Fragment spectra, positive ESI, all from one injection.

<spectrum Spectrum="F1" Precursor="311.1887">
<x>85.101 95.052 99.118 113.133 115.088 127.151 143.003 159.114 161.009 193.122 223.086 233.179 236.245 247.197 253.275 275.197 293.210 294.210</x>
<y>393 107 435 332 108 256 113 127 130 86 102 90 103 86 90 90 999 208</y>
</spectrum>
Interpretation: Ion formula probably C14H31O5S+. Much of the strong signal is not assigned to this ion. Elutes at 340 s.

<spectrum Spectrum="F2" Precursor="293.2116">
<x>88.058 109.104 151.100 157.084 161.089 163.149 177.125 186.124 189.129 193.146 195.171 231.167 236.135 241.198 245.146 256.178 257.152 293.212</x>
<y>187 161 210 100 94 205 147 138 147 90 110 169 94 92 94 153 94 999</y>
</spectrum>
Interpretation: Ion formula probably C18H29O3+. A better scan would help confirm this. Elutes at 341 s.

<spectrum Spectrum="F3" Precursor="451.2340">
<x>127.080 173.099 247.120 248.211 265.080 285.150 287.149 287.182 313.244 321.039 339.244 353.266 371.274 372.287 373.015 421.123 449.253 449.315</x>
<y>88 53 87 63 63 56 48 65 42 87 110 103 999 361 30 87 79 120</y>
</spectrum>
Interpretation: C19H40NaO8S+; most likely C19H40O8S as [M+Na]+. No structure assigned. Another ion of the same compound would help confirm this. (p = 0.80). Elutes at 342 s.
Peaks:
- m/z 371.274 C19H40NaO5+ (loss of SO3)
- m/z 353.266 C19H38NaO4+ (loss of H2O4S)
- m/z 285.150 C13H26NaO3S+ (loss of C6H14O5)
- m/z 173.099 C9H17OS+

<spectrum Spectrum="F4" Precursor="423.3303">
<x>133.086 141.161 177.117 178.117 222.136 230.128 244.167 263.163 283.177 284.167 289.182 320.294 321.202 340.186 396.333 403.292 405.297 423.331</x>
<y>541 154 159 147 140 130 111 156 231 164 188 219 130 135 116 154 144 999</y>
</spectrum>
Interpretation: Ion formula probably C22H47O7+. Much of the strong signal is not assigned to this ion. Elutes at 343 s.

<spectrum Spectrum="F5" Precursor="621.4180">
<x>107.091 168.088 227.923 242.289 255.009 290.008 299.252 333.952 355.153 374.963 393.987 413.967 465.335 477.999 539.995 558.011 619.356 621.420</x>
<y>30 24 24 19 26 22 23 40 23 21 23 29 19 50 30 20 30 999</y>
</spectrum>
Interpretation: Ion formula probably C30H62NaO11+. Another ion of the same compound would help confirm this. Elutes at 344 s.

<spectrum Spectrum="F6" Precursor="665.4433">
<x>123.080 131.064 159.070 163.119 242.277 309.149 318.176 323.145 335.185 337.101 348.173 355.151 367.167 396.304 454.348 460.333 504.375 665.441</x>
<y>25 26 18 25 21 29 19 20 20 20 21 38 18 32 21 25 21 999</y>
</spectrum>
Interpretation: Ion formula probably C32H66NaO12+. Another ion of the same compound would help confirm this. Elutes at 345 s.

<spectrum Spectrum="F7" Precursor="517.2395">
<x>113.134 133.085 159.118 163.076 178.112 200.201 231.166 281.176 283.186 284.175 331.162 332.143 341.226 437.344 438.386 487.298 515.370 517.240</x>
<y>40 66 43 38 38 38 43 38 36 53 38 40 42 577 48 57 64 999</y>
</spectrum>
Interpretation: Fragments with one fitting formula: 159.118 C12H15+, 113.134 C8H17+. No confident formula. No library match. Elutes at 347 s.

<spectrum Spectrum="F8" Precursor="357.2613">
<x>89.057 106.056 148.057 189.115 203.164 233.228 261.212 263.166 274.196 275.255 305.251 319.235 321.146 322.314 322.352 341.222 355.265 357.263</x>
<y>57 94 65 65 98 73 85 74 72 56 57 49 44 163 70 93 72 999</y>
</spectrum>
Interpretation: Ion formula probably C18H38NaO5+. Another ion of the same compound would help confirm this. Elutes at 347 s.

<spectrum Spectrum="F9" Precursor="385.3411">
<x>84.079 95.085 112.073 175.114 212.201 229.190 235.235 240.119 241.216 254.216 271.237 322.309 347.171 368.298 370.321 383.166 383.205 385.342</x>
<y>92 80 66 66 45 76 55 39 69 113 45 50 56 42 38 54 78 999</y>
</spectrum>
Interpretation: Ion formula C22H45N2O3+; adduct and structure open. A better scan would help confirm this. Elutes at 347 s.

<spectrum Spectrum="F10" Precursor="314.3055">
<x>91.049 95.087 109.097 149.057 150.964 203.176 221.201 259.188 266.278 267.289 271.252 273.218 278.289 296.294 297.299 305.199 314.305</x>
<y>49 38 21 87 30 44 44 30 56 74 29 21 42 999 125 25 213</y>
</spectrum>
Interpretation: Ion formula C19H40NO2+; adduct and structure open. A better scan would help confirm this. (p = 0.91). Elutes at 347 s.
Peaks:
- m/z 314.305 C19H40NO2+ precursor
- m/z 296.294 C19H38NO+ (loss of H2O)

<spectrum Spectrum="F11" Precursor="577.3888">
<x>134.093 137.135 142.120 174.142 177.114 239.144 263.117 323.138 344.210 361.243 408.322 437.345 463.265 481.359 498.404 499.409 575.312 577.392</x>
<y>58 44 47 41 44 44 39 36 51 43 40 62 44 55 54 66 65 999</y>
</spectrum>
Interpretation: Ion formula probably C28H58NaO10+. Another ion of the same compound would help confirm this. Elutes at 348 s.

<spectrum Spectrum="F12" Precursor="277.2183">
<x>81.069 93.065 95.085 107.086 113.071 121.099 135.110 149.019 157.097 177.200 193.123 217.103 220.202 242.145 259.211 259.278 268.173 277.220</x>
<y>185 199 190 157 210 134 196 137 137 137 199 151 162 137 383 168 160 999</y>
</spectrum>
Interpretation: Fragments with one fitting formula: 107.086 C8H11+. No confident formula. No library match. Elutes at 348 s.

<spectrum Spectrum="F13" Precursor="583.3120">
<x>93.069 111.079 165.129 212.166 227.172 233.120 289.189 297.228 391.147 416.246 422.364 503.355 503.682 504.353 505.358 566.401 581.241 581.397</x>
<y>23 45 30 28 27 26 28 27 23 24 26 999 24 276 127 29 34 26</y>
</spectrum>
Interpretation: Tentatively CCCCCCCCCCCOCCOCCOCCOCCOCCOCCOCCOS(=O)(=O)O or a related isomer (C25H52O11S, [M+Na]+). Another ion of the same compound would help confirm this. (p = 0.67). Elutes at 350 s.
Peaks:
- m/z 503.355 C25H52NaO8+ (loss of SO3)
- m/z 111.079 C5H12NaO+

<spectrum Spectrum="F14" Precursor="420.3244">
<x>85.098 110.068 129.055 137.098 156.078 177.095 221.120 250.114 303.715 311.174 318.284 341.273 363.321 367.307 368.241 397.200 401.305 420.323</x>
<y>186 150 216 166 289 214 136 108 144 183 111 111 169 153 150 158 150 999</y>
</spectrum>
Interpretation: Ion formula probably C24H42N3O3+. A better scan would help confirm this. Elutes at 351 s.

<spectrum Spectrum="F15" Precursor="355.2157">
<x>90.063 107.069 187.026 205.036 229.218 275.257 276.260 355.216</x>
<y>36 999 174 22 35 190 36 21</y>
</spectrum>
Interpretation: [M+H]+ of C16H34O6S; probably 2-(2-dodecoxyethoxy)ethyl hydrogen sulfate, CCCCCCCCCCCCOCCOCCOS(=O)(=O)O or a near isomer. (p = 0.74). Elutes at 352 s.
Structure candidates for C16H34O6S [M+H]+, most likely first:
- 2-(2-dodecoxyethoxy)ethyl hydrogen sulfate, CCCCCCCCCCCCOCCOCCOS(=O)(=O)O (74%)
- not listed (26%)
Peaks:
- m/z 355.216 C16H35O6S+ precursor
- m/z 275.257 C16H35O3+ (loss of SO3)
- m/z 187.026 C4H11O6S+ (loss of C12H24)
- m/z 107.069 C4H11O3+

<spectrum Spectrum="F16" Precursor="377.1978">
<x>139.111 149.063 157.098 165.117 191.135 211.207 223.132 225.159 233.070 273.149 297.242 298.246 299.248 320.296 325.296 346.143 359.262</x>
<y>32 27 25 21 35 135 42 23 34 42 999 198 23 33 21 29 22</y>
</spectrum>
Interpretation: C16H34NaO6S+; most likely C16H34O6S as [M+Na]+. No structure assigned. (p = 0.75). Elutes at 352 s.
Structure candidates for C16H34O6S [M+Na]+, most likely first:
- 2-(2-dodecoxyethoxy)ethyl hydrogen sulfate, CCCCCCCCCCCCOCCOCCOS(=O)(=O)O (45%)
- not listed (55%)
Peaks:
- m/z 297.242 C16H34NaO3+ (loss of SO3)
- m/z 273.149 C12H26NaO3S+ (loss of C4H8O3)

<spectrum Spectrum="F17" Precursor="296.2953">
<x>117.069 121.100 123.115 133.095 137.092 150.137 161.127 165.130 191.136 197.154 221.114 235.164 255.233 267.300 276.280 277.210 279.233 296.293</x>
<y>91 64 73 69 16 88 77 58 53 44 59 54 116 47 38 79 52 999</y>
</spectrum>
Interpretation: Ion formula probably C19H38NO+. A better scan would help confirm this. Elutes at 352 s.

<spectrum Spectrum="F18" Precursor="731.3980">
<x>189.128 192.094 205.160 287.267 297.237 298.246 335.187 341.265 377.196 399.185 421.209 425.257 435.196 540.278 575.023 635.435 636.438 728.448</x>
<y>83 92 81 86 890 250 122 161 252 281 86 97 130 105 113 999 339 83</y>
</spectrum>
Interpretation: Ion formula probably C32H68NaO12S2+. A better scan would help confirm this. Elutes at 352 s.

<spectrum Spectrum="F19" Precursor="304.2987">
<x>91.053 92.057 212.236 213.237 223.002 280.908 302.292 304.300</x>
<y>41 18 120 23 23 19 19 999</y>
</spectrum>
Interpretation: Ion formula C21H38N+; adduct and structure open. A better scan would help confirm this. (p = 0.93). Elutes at 353 s.
Peaks:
- m/z 304.300 C21H38N+ precursor
- m/z 212.236 C14H30N+ (loss of C7H8)
- m/z 91.053 C7H7+

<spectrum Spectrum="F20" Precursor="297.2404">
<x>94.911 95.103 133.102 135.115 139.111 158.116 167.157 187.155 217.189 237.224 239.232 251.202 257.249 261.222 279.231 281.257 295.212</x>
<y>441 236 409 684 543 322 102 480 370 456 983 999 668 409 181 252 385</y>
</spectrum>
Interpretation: Ion formula C18H33O3+; adduct and structure open. A better scan would help confirm this. Elutes at 354 s.

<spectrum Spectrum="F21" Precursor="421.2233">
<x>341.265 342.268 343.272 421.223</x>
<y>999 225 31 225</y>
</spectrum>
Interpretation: [M+Na]+ of C18H38O7S; probably 2-[2-(2-dodecoxyethoxy)ethoxy]ethyl hydrogen sulfate, CCCCCCCCCCCCOCCOCCOCCOS(=O)(=O)O or a near isomer. (p = 0.73). Elutes at 354 s.
Structure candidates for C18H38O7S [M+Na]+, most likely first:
- 2-[2-(2-dodecoxyethoxy)ethoxy]ethyl hydrogen sulfate, CCCCCCCCCCCCOCCOCCOCCOS(=O)(=O)O (73%)
- not listed (27%)
Peaks:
- m/z 421.223 C18H38NaO7S+ precursor
- m/z 341.265 C18H38NaO4+ (loss of SO3)

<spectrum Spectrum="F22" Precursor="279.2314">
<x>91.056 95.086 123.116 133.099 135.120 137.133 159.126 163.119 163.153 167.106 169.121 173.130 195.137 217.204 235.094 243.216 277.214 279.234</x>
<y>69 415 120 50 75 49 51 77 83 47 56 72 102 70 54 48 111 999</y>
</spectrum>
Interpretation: Ion formula C18H31O2+; adduct and structure open. Elutes at 355 s.

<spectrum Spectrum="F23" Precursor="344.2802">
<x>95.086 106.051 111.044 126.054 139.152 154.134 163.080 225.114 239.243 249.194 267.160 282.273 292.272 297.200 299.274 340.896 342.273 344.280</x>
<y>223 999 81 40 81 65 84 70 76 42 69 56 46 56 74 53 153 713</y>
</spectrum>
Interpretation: Ion formula C19H38NO4+; adduct and structure open. Elutes at 355 s.

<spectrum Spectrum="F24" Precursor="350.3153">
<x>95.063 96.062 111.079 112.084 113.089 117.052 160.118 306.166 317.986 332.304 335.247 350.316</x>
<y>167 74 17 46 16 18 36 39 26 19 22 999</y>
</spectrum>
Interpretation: C21H40N3O+; most likely C21H39N3O as [M+H]+. No structure assigned. Elutes at 355 s.

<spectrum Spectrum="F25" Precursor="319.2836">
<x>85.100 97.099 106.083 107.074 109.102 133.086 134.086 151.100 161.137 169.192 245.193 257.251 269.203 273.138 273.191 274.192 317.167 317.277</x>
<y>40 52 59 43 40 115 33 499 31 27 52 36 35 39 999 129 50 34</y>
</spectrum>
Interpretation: Ion formula probably C18H39O4+. A better scan would help confirm this. Much of the strong signal is not assigned to this ion. Elutes at 356 s.

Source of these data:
Organism or sample type: Homo sapiens
Instrument: maXis
Preparation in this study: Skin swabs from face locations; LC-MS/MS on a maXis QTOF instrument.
Sample: time: day 14, 0 hours after use; treatment: Colgate facial cleanser; material: facial skin swab
Title: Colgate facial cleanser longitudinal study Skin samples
